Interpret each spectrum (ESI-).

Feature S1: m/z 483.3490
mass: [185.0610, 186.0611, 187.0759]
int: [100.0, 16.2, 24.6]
ion: ["C12H9O2-", null, "C12H11O2-"]
Result: C31H47O4-; most likely C31H48O4 as [M-H]-. No structure assigned. It comes off at 679 s.
Possible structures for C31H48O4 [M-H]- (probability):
  CC1=C(CC(O)C(C)(O)CCCC(C)CCCC(C)CCCC(C)C)C(=O)c2ccccc2C1=O (in silico), p=0.13
  CC1=C(CC(OO)C(C)CCCC(C)CCCC(C)CCCC(C)C)C(=O)c2ccccc2C1=O, p=0.04
  something else, p=0.83

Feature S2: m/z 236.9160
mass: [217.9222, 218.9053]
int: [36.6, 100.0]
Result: Likely inorganic or metal-containing ion. This scan alone may not settle the call. It comes off at 699 s.

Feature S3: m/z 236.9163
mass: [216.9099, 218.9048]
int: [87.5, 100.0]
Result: Likely inorganic or metal-containing ion. This scan alone may not settle the call. It comes off at 702 s.

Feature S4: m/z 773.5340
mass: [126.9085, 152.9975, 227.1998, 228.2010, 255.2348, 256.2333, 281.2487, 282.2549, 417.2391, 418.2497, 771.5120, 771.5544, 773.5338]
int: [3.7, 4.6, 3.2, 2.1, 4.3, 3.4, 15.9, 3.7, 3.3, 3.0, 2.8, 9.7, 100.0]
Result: C42H78O10P-; most likely C42H79O10P as [M-H]-. No structure assigned. It comes off at 651 s.

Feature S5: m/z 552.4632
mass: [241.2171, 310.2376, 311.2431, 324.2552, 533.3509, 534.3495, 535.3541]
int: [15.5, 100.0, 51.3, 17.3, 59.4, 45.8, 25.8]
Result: Composition C33H62NO5-; not identified further. Some main peaks are unassigned, so the spectrum may be mixed. It comes off at 661 s.

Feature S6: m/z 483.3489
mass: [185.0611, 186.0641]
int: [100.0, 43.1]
ion: ["C12H9O2-", null]
Result: Composition C31H47O4-; not identified further. This scan alone may not settle the call. It comes off at 678 s.

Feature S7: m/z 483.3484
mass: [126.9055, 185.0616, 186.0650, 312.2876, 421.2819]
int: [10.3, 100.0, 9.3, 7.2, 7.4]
ion: [null, "C12H9O2-", null, null, null]
Result: C31H47O4-; most likely C31H48O4 as [M-H]-. No structure assigned. Class: Prenol lipids. This scan alone may not settle the call. It comes off at 671 s.

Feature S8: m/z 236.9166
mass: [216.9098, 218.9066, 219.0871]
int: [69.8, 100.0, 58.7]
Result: Likely inorganic or metal-containing ion. It comes off at 698 s.

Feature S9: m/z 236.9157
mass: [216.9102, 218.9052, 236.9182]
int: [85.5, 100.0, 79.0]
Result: Likely inorganic or metal-containing ion. This scan alone may not settle the call. It comes off at 701 s.

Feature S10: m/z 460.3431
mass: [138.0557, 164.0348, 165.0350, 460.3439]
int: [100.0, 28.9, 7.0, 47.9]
ion: ["C7H8NO2-", "C8H6NO3-", null, "precursor"]
Result: Ion formula probably C28H46NO4-. It comes off at 678 s.
Possible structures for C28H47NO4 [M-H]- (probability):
  CC(=CCOC(=O)CCC1=C(C)C(O)=NC1=O)CCCC(C)CCCC(C)CCCC(C)C, p=0.45
  something else, p=0.55

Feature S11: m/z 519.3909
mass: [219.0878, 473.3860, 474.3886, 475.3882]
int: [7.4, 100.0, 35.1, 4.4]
ion: ["C9H15O6-", "C27H53O6- (CH2O2 lost)", null, null]
Result: Ion formula probably C28H55O8-. It comes off at 670 s.

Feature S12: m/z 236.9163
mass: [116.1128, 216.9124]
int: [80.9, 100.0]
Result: Likely inorganic or metal-containing ion. This scan alone may not settle the call. It comes off at 695 s.

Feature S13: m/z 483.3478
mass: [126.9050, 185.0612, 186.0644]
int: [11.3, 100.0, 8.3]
ion: [null, "C12H9O2-", null]
Result: C31H47O4-; most likely C31H48O4 as [M-H]-. No structure assigned. This scan alone may not settle the call. It comes off at 670 s.

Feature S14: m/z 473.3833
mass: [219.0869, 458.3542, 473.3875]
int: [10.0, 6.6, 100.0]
ion: ["C9H15O6-", null, "precursor"]
Result: Composition C27H53O6-; not identified further. This scan alone may not settle the call. It comes off at 648 s.

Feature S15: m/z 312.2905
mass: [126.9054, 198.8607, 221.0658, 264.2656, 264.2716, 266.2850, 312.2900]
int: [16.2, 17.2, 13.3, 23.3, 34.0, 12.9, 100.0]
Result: Composition C19H38NO2-; not identified further. This scan alone may not settle the call. It comes off at 662 s.

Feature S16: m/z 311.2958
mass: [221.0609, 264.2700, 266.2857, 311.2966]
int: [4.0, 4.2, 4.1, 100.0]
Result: Ion formula probably C20H39O2-. It comes off at 667 s.

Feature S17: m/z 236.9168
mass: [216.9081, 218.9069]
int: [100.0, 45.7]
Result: Likely inorganic or metal-containing ion. This scan alone may not settle the call. It comes off at 696 s.

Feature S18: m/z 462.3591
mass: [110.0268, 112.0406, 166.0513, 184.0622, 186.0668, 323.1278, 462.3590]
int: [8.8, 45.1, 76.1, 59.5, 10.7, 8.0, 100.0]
ion: [null, "C5H6NO2-", "C8H8NO3-", "C8H10NO4-", null, null, "precursor"]
Result: Ion formula probably C28H48NO4-. It comes off at 657 s.

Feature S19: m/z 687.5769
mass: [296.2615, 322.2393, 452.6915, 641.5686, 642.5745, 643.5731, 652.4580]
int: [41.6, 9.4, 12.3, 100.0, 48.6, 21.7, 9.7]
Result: Likely inorganic or metal-containing ion. It comes off at 659 s.

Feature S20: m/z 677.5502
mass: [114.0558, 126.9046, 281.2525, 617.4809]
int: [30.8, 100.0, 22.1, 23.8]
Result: Likely inorganic or metal-containing ion. This scan alone may not settle the call. It comes off at 655 s.

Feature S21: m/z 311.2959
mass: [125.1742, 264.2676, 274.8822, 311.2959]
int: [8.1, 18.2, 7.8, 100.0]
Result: Composition C20H39O2-; not identified further. This scan alone may not settle the call. It comes off at 665 s.

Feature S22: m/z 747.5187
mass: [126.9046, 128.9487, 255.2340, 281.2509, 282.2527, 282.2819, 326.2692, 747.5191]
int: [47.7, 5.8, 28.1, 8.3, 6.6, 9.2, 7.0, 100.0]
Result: Composition C40H76O10P-; not identified further. This scan alone may not settle the call. It comes off at 647 s.

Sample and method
Organism: Asparagopsis taxiformis
Acquired on: Bruker timsTOF
Sampling year: 2022
Extract: crude extract
Time: Winter
Material: gametophyte thalli
Run details: sample source: sample
Project: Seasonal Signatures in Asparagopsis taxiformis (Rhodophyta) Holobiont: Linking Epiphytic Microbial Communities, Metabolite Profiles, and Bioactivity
